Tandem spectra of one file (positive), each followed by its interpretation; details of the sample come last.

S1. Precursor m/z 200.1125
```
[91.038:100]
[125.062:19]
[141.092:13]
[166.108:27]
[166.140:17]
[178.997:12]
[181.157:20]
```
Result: Tentative composition C6H18NO6+. RT 6.3 min.

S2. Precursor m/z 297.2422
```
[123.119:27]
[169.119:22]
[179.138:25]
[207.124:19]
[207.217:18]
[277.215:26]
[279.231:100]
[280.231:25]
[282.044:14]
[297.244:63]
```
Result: Composition C18H33O3+; not identified further. Much of the strong signal is not assigned to this ion. RT 6.4 min.

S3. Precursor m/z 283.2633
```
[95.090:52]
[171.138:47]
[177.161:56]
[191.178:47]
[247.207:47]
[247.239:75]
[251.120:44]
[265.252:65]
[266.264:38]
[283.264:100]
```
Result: Likely formula C18H34O2 ([M+H]+, ion C18H35O2+). RT 6.4 min.

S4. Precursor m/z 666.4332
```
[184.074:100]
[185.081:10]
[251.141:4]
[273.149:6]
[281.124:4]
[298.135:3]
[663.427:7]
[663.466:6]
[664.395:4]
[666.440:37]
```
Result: Tentative composition C33H65NO10P+. Likely class: Glycerophospholipids. RT 6.5 min.
Peaks: 185.081 C9H13O4+ | 273.149 C17H21O3+ | 666.440 C33H65NO10P+ precursor

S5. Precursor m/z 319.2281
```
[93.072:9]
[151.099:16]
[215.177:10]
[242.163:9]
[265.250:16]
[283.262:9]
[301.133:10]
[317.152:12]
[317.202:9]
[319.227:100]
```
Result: Tentative composition C20H31O3+. This scan alone may not settle the call. RT 6.5 min.

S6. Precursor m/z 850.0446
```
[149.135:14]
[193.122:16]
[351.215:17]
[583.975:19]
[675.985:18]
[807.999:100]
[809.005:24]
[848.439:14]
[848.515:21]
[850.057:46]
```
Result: Losses from the precursor: C3H6 to 807.999. RT 6.5 min.

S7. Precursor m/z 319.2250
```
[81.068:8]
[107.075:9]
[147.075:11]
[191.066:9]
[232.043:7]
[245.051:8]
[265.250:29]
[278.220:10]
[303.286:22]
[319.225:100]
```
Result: Tentative composition C20H31O3+. This scan alone may not settle the call. RT 6.5 min.

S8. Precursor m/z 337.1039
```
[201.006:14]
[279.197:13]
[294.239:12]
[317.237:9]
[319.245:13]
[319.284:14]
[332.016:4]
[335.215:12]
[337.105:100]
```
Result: Composition C18H18NaO5+; not identified further. This ion alone may not settle the call. RT 6.5 min.

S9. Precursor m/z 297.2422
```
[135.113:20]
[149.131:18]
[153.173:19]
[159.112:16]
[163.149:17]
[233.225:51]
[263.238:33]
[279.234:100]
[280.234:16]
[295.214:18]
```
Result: Losses from the precursor: CH2O2 + H2O to 233.225. Fragments with one fitting formula: 163.149 C12H19+. RT 6.5 min.

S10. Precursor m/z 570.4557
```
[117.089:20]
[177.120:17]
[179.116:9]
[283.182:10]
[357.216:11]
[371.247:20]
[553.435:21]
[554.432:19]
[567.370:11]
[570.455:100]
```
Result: Composition C29H64NO9+; not identified further. This scan alone may not settle the call. RT 6.6 min.

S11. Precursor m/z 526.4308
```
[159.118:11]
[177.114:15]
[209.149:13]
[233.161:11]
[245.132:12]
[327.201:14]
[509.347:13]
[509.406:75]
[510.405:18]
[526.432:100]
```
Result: Tentative composition C27H60NO8+. This ion alone may not settle the call. RT 6.6 min.

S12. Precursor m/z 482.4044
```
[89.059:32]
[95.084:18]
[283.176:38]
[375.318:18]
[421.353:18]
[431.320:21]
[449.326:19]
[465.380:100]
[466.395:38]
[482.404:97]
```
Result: Tentative composition C25H56NO7+. This ion alone may not settle the call. RT 6.7 min.
Peaks: 95.084 C7H11+ | 283.176 C12H27O7+ loss of C13H29N | 421.353 C23H49O6+ loss of C2H7NO | 465.380 C25H53O7+ loss of NH3 | 482.404 C25H56NO7+ precursor

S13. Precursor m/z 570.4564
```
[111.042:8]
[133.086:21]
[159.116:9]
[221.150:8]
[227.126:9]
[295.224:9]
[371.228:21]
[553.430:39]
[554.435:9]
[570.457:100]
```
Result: Composition C29H64NO9+; not identified further. This scan alone may not settle the call. RT 6.7 min.

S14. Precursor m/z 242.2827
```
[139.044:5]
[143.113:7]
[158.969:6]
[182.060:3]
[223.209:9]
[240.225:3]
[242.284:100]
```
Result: Composition C16H36N+; not identified further. This scan alone may not settle the call. RT 6.7 min.

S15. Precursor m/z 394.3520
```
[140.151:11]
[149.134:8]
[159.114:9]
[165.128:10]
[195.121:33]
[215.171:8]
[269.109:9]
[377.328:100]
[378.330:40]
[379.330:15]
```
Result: Tentative composition C21H48NO5+. This ion alone may not settle the call. RT 6.7 min.
Peaks: 165.128 C11H17O+ | 377.328 C21H45O5+ loss of NH3

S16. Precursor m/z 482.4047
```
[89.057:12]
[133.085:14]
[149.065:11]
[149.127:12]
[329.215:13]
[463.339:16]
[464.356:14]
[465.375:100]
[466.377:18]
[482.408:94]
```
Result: Tentative composition C25H56NO7+. This ion alone may not settle the call. RT 6.7 min.

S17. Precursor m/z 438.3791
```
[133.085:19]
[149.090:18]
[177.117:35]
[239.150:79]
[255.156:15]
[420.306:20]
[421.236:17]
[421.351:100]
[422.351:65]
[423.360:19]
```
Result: Tentative composition C23H52NO6+. This ion alone may not settle the call. RT 6.7 min.

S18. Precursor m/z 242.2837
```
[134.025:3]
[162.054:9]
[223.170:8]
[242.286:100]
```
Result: Composition C16H36N+; not identified further. RT 6.7 min.

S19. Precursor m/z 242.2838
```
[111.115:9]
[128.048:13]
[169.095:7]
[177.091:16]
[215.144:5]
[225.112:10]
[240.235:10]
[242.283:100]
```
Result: Tentative composition C16H36N+. RT 6.7 min.

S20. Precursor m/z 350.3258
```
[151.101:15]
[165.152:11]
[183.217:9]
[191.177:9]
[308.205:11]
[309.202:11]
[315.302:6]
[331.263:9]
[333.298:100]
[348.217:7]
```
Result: Tentative composition C19H44NO4+. RT 6.7 min.
Possible structures for C19H40O4 [M+NH4]+ (probability): 2-[2-(2-tridecoxyethoxy)ethoxy]ethanol, CCCCCCCCCCCCCOCCOCCOCCO 0.46 | not listed 0.54
Peaks: 333.298 C19H41O4+ loss of NH3

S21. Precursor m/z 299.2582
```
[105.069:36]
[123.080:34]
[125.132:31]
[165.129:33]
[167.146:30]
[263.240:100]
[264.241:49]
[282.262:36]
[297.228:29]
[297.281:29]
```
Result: Tentative composition C18H35O3+. Much of the strong signal is not assigned to this ion. RT 6.8 min.

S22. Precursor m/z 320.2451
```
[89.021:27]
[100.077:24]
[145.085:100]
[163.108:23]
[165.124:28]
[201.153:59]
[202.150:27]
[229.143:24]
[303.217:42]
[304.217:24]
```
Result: Tentative composition C16H34NO5+. This scan alone may not settle the call. Much of the strong signal is not assigned to this ion. RT 6.8 min.

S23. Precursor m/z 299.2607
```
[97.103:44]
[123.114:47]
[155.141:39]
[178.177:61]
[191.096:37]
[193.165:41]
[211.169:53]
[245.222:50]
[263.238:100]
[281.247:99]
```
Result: Losses from the precursor: 2 H2O to 263.238. RT 6.8 min.

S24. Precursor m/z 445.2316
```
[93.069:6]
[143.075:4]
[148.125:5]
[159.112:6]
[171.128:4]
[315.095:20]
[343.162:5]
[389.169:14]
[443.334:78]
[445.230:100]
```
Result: Tentative composition C20H39NaO7P+. This scan alone may not settle the call. RT 6.8 min.

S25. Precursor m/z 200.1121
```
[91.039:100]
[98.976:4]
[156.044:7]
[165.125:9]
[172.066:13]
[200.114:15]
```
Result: Tentative composition C6H18NO6+. RT 6.9 min.
Peaks: 91.039 C3H7O3+ loss of C3H11NO3 | 200.114 C6H18NO6+ precursor

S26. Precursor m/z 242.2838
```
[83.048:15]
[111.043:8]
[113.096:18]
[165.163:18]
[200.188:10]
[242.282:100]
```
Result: Composition C16H36N+; not identified further. RT 7.0 min.

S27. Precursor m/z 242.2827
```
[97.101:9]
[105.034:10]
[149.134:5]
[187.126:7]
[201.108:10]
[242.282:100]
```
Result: Tentative composition C16H36N+. RT 7.0 min.

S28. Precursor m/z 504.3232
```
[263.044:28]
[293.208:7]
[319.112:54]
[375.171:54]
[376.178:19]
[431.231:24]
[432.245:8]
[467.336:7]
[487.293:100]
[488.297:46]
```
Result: Tentative composition C29H47NO4P+. This ion alone may not settle the call. RT 7.0 min.
Peaks: 375.171 C21H28O4P+ loss of C8H19N | 431.231 C25H36O4P+ loss of C4H11N | 487.293 C29H44O4P+ loss of NH3

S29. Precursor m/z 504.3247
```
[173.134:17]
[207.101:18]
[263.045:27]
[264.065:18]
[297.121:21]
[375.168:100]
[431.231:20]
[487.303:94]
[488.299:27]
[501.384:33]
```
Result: Tentative composition C29H47NO4P+. This ion alone may not settle the call. RT 7.1 min.

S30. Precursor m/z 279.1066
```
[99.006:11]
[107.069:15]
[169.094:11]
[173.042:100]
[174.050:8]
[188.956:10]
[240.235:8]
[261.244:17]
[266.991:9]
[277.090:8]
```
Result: Fragments with one fitting formula: 107.069 C4H11O3+. RT 7.1 min.

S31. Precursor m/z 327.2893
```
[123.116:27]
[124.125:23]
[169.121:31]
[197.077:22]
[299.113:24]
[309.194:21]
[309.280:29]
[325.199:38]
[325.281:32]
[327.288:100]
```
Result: Tentative composition C20H39O3+. RT 7.2 min.

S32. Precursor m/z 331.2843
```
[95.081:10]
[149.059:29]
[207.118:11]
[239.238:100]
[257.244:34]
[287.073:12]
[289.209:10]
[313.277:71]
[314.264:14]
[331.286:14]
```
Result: Probably MG 16:0, C19H38O4, as [M+H]+. RT 7.2 min.

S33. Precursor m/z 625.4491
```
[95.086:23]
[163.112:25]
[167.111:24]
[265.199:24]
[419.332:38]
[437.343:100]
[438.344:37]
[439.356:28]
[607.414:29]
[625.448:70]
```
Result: Tentative composition C39H61O6+. This scan alone may not settle the call. RT 7.2 min.

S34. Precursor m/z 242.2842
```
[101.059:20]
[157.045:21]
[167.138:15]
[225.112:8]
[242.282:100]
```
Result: Composition C16H36N+; not identified further. RT 7.2 min.

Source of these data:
Instrument: maXis
Run details: run type: blank
Project: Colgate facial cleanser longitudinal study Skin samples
